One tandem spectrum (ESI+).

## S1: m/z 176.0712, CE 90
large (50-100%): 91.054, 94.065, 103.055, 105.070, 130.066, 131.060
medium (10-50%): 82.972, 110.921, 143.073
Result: Likely formula C10H9NO2 ([M+H]+, ion C10H10NO2+). This scan alone may not settle the call.
Assigned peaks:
- 91.054 C7H7+ (loss of C3H3NO2)
- 94.065 C6H8N+ (loss of C4H2O2)
- 103.055 C8H7+ (loss of C2H3NO2)
- 105.070 C8H9+ (loss of C2HNO2)
- 130.066 C9H8N+ (loss of CH2O2)
Candidates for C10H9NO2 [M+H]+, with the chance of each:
- Indole-3-acetic acid, O=C(O)Cc1c[nH]c2ccccc12 (13%)
- other (87%)

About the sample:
Species: Bacteroides uniformis
Acquired on: Thermo Orbitrap Exploris 480
Sample: medium: tryptic soy broth; strain: strain G7; material: culture supernatant; condition: Control; chromatography: Reversed phase; CORTECS UPLC T3 (50 x 2.1mm, 1.6um); sample source: Human gut bacteria
Title: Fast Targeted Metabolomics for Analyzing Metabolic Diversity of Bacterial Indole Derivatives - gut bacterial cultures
